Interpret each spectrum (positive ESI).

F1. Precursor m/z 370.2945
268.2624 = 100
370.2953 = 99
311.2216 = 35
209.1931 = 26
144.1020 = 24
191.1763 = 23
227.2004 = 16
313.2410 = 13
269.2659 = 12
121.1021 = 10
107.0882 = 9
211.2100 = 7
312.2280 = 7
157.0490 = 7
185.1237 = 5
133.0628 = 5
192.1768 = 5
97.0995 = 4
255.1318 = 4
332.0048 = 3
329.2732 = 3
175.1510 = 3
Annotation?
Losses from the precursor: C3H9N to 311.2216. Candidate ion formulas, none certain: C21H40NO4+ (score 0.64, explains 43%). Under C21H40NO4+: fragment formulas: 311.2216 C18H31O4+, 268.2624 C17H34NO+, 227.2004 C14H27O2+, 157.0490 C7H9O4+. Eluted at 317 s.

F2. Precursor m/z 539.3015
441.3335 = 100 C27H46NaO3+ loss of H2O4S
442.3365 = 28
459.3480 = 11
443.3407 = 6
460.3502 = 3
201.1623 = 2
506.3330 = 2
520.3499 = 1
482.3721 = 1
250.1132 = 1
142.9404 = 1
148.0030 = 1
147.1176 = 1
365.3209 = 1
What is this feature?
Ion C27H48NaO7S+, likely [M+Na]+ of C27H48O7S; structure open. Likely class: Steroids and steroid derivatives. A better scan would help confirm this. Eluted at 319 s.

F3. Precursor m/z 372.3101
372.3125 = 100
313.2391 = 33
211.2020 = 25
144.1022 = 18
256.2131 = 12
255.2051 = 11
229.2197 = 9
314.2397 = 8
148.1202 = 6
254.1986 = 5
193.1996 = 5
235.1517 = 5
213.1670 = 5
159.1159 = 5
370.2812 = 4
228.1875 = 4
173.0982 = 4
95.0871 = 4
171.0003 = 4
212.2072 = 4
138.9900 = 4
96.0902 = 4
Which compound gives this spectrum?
Small ions: 144.1022 C7H14NO2+. Eluted at 326 s.

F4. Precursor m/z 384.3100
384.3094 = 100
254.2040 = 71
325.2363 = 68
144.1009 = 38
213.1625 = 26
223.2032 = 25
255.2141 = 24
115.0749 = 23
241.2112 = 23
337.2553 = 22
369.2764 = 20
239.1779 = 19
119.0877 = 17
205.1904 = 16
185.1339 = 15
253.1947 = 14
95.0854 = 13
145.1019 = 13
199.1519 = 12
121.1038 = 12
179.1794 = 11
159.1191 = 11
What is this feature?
Tentative composition C22H42NO4+. Eluted at 327 s.

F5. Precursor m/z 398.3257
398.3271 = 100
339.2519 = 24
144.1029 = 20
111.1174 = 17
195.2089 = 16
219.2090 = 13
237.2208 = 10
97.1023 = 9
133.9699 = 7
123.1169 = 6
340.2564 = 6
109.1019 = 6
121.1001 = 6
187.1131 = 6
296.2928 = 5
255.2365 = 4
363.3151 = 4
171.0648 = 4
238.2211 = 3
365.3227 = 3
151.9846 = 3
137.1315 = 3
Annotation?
Ion formula C23H44NO4+; adduct and structure open. Eluted at 341 s.

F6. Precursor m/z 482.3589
184.0732 = 100 C5H15NO4P+
104.1071 = 62 C5H14NO+
482.3584 = 34 C24H53NO6P+ (precursor)
124.9996 = 25 C2H6O4P+
308.2909 = 8
105.1117 = 7
185.0745 = 5
240.1036 = 3
339.2905 = 3
114.0634 = 3
310.2984 = 2
465.3457 = 2
418.2409 = 2
183.1810 = 2
314.0551 = 2
Identity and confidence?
Likely the lipid LPC O-16:0 (C24H52NO6P, [M+H]+). Eluted at 358 s.

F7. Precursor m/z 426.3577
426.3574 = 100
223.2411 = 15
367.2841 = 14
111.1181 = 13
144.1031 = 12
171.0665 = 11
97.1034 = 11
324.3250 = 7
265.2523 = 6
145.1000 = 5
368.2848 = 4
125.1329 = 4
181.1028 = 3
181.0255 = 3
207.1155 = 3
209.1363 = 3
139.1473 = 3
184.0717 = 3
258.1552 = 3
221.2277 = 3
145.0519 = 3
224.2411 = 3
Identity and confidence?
Tentative composition C25H48NO4+. Eluted at 368 s.

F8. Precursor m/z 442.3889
442.3903 = 100 C26H52NO4+ (precursor)
383.3152 = 42 C23H43O4+ loss of C3H9N
263.2711 = 22
144.1018 = 17 C7H14NO2+
384.3125 = 7
162.1121 = 4 C7H16NO3+
264.2755 = 4
281.2847 = 4
95.0876 = 4
440.3712 = 3
109.1024 = 3
110.0626 = 3
165.0849 = 3
203.1447 = 3
381.2985 = 3
129.0789 = 3
381.2053 = 3
208.2101 = 3
178.1358 = 2
99.0487 = 2
133.9818 = 2
146.9762 = 2
Annotation?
Likely the lipid CAR 19:0 (C26H51NO4, [M+H]+). Eluted at 396 s.

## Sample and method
Study organism: Chordata
Instrument: maXis
Health: no disease reported
Method: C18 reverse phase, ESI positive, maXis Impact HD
Animal group: birds
Material: feces (bile acid extract)
Extract: methanol (100%)
Data set: TEST Bile Acids
MassIVE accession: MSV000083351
